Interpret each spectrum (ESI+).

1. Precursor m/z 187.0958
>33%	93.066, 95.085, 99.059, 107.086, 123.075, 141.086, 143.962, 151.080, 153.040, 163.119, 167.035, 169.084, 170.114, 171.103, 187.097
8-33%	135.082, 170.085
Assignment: Ion formula probably C9H15O4+. Much of the strong signal is not assigned to this ion. It comes off at 150 s.

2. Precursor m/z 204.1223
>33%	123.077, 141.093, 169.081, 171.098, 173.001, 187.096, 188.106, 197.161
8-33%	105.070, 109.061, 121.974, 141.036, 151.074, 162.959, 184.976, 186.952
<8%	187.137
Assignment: Ion formula probably C9H18NO4+. Much of the strong signal is not assigned to this ion. It comes off at 148 s.

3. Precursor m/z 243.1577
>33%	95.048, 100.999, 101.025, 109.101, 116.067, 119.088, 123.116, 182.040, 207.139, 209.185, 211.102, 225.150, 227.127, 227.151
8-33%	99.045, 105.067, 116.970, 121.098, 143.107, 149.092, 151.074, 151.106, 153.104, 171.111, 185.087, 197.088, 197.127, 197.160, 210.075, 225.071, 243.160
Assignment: Ion formula probably C13H23O4+. The call may need more than this one scan. Much of the strong signal is not assigned to this ion. It comes off at 153 s.

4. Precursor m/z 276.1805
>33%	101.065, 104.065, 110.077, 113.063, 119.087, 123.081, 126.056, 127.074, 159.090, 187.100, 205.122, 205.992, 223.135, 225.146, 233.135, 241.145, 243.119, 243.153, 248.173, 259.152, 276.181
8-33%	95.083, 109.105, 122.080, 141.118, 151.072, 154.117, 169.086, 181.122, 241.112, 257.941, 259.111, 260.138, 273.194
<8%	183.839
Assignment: Ion formula probably C13H26NO5+. The call may need more than this one scan. Much of the strong signal is not assigned to this ion. It comes off at 152 s.

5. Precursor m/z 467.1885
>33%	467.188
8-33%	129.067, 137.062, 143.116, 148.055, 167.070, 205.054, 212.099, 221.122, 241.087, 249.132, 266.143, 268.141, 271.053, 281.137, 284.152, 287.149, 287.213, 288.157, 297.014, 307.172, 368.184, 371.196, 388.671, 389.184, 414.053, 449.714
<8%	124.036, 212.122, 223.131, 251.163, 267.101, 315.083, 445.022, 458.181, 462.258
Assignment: The ion is C21H32NaO10+. Another ion of the same compound would help confirm this. It comes off at 155 s.

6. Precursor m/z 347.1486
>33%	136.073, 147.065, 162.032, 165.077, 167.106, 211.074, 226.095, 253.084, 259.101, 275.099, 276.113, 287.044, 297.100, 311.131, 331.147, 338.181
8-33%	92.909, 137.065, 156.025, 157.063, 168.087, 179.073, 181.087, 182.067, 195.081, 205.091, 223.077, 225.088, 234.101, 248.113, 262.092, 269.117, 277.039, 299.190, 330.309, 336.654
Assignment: Ion formula probably C19H23O6+. Much of the strong signal is not assigned to this ion. It comes off at 153 s.

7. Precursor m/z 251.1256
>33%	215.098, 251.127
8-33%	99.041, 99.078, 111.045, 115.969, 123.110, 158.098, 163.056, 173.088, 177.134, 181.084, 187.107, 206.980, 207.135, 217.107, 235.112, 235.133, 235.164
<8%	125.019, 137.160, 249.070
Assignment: Ion formula probably C12H20NaO4+. A better scan would help confirm this. Much of the strong signal is not assigned to this ion. It comes off at 146 s.

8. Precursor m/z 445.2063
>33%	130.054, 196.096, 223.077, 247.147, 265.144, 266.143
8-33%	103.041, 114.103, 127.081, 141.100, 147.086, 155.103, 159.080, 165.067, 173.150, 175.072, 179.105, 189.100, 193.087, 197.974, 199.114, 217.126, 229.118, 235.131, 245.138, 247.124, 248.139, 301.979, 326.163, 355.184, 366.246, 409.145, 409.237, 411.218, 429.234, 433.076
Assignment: Ion formula probably C21H33O10+. A better scan would help confirm this. Much of the strong signal is not assigned to this ion. It comes off at 157 s.

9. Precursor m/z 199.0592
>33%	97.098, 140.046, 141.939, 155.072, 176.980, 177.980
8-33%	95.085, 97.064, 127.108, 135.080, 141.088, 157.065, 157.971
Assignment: Tentatively Syringic acid, COc1cc(C(=O)O)cc(OC)c1O or a related isomer (C9H10O5, [M+H]+). It comes off at 146 s.

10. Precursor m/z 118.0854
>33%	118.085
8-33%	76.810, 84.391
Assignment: The ion is C5H12NO2+. A better scan would help confirm this. It comes off at 155 s.

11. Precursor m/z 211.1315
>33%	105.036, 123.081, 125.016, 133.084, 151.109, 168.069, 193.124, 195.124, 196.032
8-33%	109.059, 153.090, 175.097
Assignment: Ion formula probably C12H19O3+. A better scan would help confirm this. Much of the strong signal is not assigned to this ion. It comes off at 148 s.

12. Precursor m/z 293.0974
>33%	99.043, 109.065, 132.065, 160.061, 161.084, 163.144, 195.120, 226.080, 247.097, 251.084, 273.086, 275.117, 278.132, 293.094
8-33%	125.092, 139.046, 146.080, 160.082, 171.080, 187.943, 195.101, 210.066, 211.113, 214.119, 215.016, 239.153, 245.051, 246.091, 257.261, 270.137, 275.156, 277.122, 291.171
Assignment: Losses from the precursor: H3PO4 to 195.120. By mass alone: 146.080 C6H12NO3+, 132.065 C5H10NO3+. Formula: undetermined. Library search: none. It comes off at 156 s.

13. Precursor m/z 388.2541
>33%	207.137 [C13H19O2+ (loss of C3H19NO7)], 371.228 [C16H35O9+ (loss of NH3)]
8-33%	89.060 [C4H9O2+ from *CCOCCO], 95.085 [C7H11+], 95.100, 107.069 [C4H11O3+ from *OCCOCCO], 121.061, 133.087, 134.085, 177.110, 189.126 [C13H17O+ (loss of C3H21NO8)], 245.033, 326.932, 327.197, 332.067, 372.233, 373.231, 388.253 [C16H38NO9+ (precursor)]
<8%	105.071 [C8H9+], 113.054, 125.094, 135.120, 147.118 [C11H15+], 149.096 [C10H13O+], 174.052, 178.131, 184.957, 191.137, 202.192, 208.137, 238.047, 251.072, 265.173, 363.220, 371.281, 386.206
Assignment: Likely Octaethylene glycol, OCCOCCOCCOCCOCCOCCOCCOCCO (C16H34O9, [M+NH4]+). Class: Organooxygen compounds. (p = 0.77). It comes off at 148 s.
Chance of each structure for C16H34O9 [M+NH4]+: 77% Octaethylene glycol, OCCOCCOCCOCCOCCOCCOCCOCCO; 23% not listed

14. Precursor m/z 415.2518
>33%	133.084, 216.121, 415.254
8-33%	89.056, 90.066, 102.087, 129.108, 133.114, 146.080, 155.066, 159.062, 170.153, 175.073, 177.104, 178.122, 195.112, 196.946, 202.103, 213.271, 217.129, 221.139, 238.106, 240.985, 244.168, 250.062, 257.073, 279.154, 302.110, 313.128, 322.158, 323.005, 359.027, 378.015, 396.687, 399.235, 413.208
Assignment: Ion formula probably C18H39O10+. A better scan would help confirm this. Much of the strong signal is not assigned to this ion. It comes off at 157 s.

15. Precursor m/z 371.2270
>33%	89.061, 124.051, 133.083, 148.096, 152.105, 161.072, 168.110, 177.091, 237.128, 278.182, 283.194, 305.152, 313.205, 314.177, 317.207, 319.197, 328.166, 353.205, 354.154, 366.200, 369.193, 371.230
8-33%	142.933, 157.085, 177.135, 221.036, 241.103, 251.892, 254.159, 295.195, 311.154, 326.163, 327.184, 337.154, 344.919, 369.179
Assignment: The ion is C16H35O9+. A better scan would help confirm this. Much of the strong signal is not assigned to this ion. It comes off at 147 s.

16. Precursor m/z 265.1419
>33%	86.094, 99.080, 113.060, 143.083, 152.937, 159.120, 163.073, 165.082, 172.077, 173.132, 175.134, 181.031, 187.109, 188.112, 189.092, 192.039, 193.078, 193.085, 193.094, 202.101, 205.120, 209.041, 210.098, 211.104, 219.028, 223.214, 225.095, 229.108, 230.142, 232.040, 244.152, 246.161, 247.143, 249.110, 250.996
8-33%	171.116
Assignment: Losses from the precursor: C2H4O2 to 205.120. Formula: undetermined. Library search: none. It comes off at 154 s.

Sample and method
Organism: Homo sapiens
Mass spectrometer: maXis
Run details: treatment: personal products resumed; clinical group: healthy; method: C18 positive ESI, maXis Q-TOF; material: skin swab, Face; time: week 9
Dataset: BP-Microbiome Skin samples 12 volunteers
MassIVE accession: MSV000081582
